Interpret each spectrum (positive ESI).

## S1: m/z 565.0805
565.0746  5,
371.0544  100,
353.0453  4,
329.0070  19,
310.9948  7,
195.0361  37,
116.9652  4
Tentative formulas, best first: C16H27N2O16P2+ (score 0.15, explains 96%). Retention time: 338 s.

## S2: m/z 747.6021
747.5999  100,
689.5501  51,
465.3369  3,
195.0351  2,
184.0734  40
Tentative formulas, best first: C41H84N2O7P+ (score 0.11, explains 100%). Retention time: 341 s.

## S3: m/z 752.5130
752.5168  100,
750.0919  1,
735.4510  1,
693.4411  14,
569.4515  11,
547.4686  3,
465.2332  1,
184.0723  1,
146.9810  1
The ion is C40H76NNaO8P+. Retention time: 346 s.

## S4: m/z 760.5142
758.1304  8,
186.0775  23,
185.0757  50,
184.0727  100 "C5H15NO4P+",
124.9997  4 "C2H6O4P+"
Likely the lipid PS 34:2 (C40H74NO10P, [M+H]+). A better scan would help confirm this. Confidence 0.72. Retention time: 382 s.

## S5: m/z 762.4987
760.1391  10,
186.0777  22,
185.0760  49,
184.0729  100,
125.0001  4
Ion formula probably C41H74NNaO8P+. Confidence 0.78. Retention time: 413 s.

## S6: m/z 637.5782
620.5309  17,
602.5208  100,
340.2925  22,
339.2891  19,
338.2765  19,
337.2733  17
Ion formula probably C40H77O5+. A better scan would help confirm this. Much of the strong signal is not assigned to this ion. Retention time: 466 s.

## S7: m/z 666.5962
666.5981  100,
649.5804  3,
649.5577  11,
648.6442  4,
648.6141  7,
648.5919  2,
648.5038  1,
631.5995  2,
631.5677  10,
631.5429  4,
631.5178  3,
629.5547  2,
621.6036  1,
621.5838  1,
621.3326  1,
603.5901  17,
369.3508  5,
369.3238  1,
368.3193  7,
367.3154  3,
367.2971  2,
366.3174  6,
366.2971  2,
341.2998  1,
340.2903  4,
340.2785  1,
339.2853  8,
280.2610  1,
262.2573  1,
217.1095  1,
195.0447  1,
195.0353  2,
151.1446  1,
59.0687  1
Ion formula probably C41H80NO5+. A better scan would help confirm this. Retention time: 492 s.

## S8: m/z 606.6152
606.6155  100 "C40H80NO2+ (precursor)",
588.6027  22,
340.3556  8 "C22H46NO+",
284.2961  4 "C18H38NO+",
266.2835  19 "C18H36N+"
The ion is C40H80NO2+. Confidence 1.00. Retention time: 522 s.
Ranked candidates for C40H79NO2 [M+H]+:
N-[(E,2S,3R)-3-hydroxyoctadec-4-en-2-yl]docosanamide, CCCCCCCCCCCCCC=CC(O)C(C)NC(=O)CCCCCCCCCCCCCCCCCCCCC, p=0.43
CCCCCCCCCCCCCC=CC(O)CCNC(=O)CCCCCCCCCCCCCCCCCCCCC (in silico), p=0.03
CCCCCCCCCCCCCC=CCC(CO)NC(=O)CCCCCCCCCCCCCCCCCCCCC (in silico), p=0.03
something else, p=0.51

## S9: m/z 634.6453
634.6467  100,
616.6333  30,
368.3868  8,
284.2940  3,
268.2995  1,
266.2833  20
The ion is C42H84NO2+. Retention time: 545 s.

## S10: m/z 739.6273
722.6159  36,
704.5652  18,
681.6125  57,
680.6219  100 "C45H80N2O2+•",
680.5821  26 "C44H76N2O3+•",
522.4348  8,
521.4514  23,
492.4261  30 "C30H56N2O3+•",
468.4161  29,
59.0659  35
Ion formula probably C47H83N2O4+. This ion alone may not settle the call. Confidence 0.52. Retention time: 556 s.

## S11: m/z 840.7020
840.7018  100 "C53H94NO6+ (precursor)",
823.6743  10,
805.6716  1 "C53H89O5+ loss of H2O + NH3",
782.5674  3,
625.5062  1,
623.4995  1 "C41H67O4+",
601.5140  1,
599.4980  14,
597.4850  9 "C39H65O4+",
595.4683  3 "C39H63O4+",
573.4847  1 "C37H65O4+",
571.4673  2,
569.4545  3 "C37H61O4+",
547.4677  5,
545.4526  11 "C35H61O4+",
543.4375  12 "C35H59O4+",
541.4215  1 "C35H57O4+",
519.4371  2 "C33H59O4+",
517.4192  1,
493.4271  1 "C31H57O4+",
337.2725  2 "C21H37O3+",
311.2546  1,
261.2207  1 "C18H29O+"
Ion formula probably C53H94NO6+. Confidence 0.73. Retention time: 577 s.

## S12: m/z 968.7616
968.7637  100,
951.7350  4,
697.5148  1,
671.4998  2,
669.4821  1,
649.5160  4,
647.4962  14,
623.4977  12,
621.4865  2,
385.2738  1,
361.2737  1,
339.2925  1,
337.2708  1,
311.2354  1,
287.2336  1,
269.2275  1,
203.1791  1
The ion is C63H102NO6+. Retention time: 597 s.

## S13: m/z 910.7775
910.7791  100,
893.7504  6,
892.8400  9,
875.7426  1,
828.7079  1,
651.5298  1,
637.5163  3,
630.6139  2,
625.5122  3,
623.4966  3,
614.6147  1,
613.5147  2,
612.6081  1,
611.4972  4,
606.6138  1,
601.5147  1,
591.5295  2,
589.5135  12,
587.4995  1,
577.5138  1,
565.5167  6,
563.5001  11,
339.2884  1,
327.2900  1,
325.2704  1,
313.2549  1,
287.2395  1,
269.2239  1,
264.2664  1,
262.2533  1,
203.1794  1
The ion is C58H104NO6+. Retention time: 623 s.

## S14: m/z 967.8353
967.8374  100 "C61H111N2O6+ (precursor)",
950.8901  1,
950.7793  1,
882.7531  29 "C56H100NO6+ loss of C5H11N",
881.7397  1 "C55H97N2O6+ loss of C6H14",
605.5435  1,
59.0623  6
Ion formula probably C61H111N2O6+. This ion alone may not settle the call. Confidence 0.85. Retention time: 636 s.

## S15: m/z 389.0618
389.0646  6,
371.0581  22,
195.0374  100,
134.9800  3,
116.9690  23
The ion at 195.0374 would be the monomer if this is a proton-bound dimer. Tentative formulas, best first: C19H19BrFN2O+ (score 0.13, explains 80%). Retention time: 654 s.

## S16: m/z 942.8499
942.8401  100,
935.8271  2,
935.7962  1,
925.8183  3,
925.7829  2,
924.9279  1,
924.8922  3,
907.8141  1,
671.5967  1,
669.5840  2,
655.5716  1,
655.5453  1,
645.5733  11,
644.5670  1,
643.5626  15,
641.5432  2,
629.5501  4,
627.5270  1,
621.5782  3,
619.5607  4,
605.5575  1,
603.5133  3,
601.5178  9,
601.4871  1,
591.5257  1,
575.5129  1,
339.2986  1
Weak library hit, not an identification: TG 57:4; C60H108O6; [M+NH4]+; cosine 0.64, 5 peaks. Retention time: 656 s.

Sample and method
Organism or sample type: Homo sapiens
Treatment: before aromatase inhibitor therapy
Method: positive mode
Time: baseline
Clinical group: no significant arthralgia, stayed on therapy
Material: serum
Title: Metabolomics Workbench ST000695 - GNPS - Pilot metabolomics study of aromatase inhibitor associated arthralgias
Keywords: Metabolomics Workbench, ST000695, MS analysis
